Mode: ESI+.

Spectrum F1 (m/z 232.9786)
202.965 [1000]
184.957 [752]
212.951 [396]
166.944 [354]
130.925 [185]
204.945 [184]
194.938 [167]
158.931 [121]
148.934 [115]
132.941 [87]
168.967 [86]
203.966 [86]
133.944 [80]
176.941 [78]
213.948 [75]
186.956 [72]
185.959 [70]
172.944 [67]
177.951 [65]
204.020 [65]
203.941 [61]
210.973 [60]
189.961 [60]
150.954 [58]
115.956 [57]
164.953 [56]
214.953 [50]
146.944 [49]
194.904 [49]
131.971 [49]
Reads as inorganic or metal-containing ion. It comes off at 1.5 min.

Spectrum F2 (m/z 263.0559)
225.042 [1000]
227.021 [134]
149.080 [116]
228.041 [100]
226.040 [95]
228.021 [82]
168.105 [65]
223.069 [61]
Reads as siloxane background ion. It comes off at 6.9 min.

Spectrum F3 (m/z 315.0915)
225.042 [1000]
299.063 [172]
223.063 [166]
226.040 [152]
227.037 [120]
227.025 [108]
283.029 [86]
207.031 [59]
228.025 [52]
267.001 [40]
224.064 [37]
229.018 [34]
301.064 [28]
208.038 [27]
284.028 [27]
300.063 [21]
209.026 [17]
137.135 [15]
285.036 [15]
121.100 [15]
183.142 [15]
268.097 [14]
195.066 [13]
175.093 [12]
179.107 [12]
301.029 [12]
Reads as siloxane background ion. It comes off at 7.9 min.

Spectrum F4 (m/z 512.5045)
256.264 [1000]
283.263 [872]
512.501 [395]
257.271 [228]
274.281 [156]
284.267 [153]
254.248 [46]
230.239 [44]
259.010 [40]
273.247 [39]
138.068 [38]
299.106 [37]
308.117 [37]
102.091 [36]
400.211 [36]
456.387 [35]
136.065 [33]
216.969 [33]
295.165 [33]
The ion is C32H66NO3+. A better scan would help confirm this. It comes off at 9.2 min.

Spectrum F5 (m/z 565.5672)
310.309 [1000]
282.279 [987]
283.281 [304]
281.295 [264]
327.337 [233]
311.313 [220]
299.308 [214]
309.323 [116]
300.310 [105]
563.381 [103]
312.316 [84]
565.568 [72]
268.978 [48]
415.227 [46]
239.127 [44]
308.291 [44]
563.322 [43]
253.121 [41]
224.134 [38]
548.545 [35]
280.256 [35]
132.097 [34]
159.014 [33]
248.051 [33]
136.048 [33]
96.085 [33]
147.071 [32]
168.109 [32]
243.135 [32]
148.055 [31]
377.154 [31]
The ion is C36H73N2O2+. A better scan would help confirm this. It comes off at 9.8 min.

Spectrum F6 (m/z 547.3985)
193.013 [1000] C9H5O5+
305.137 [745] C17H21O5+
211.023 [326] C9H7O6+
323.148 [220] C17H23O6+
194.014 [188]
306.142 [119]
493.999 [113]
298.348 [92]
119.086 [90] C9H11+
545.407 [81]
136.083 [62]
174.967 [56]
304.098 [54]
173.015 [51]
113.129 [49]
315.281 [49]
191.125 [47]
197.125 [47]
274.951 [47]
149.027 [47]
C33H55O6+; most likely C33H54O6 as [M+H]+. No structure assigned. Likely class: Benzene and substituted derivatives. It comes off at 10.3 min.
Candidates for C33H54O6 [M+H]+, with the chance of each: Tris(2-ethylhexyl)trimellitate, CCCCC(CC)COC(=O)c1ccc(C(=O)OCC(CC)CCCC)c(C(=O)OCC(CC)CCCC)c1 (27%); trioctyl benzene-1,2,4-tricarboxylate, CCCCCCCCOC(=O)c1ccc(C(=O)OCCCCCCCC)c(C(=O)OCCCCCCCC)c1 (19%); tris(6-methylheptyl) benzene-1,2,4-tricarboxylate, CC(C)CCCCCOC(=O)c1ccc(C(=O)OCCCCCC(C)C)c(C(=O)OCCCCCC(C)C)c1 (5%); trioctan-2-yl benzene-1,2,4-tricarboxylate, CCCCCCC(C)OC(=O)c1ccc(C(=O)OC(C)CCCCCC)c(C(=O)OC(C)CCCCCC)c1 (4%); other (45%)

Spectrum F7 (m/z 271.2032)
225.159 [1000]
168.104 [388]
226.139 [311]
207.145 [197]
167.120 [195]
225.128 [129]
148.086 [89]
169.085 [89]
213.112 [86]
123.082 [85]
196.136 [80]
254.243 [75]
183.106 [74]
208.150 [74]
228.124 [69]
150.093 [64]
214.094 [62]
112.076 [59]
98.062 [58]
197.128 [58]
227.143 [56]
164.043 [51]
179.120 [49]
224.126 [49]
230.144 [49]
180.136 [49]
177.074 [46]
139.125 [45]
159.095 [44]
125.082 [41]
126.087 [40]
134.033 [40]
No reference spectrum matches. No formula scored well. Low-mass fragments fit 112.076 C6H10NO+. It comes off at 10.4 min.

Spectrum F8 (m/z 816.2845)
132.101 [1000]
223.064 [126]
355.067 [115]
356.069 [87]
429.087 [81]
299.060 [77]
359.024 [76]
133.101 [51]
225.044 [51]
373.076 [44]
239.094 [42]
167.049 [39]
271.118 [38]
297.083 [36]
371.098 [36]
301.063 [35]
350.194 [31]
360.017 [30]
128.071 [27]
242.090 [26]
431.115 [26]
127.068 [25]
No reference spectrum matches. No formula scored well. Low-mass fragments fit 133.101 C10H13+, 132.101 C6H14NO2+. It comes off at 10.6 min.

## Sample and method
MS platform: maXis
Study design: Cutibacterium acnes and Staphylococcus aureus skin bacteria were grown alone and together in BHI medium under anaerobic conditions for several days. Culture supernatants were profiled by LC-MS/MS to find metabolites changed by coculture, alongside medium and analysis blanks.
Sample: run type: blank
Data set: C.acnes and S.aureus BHI coculture
Keywords: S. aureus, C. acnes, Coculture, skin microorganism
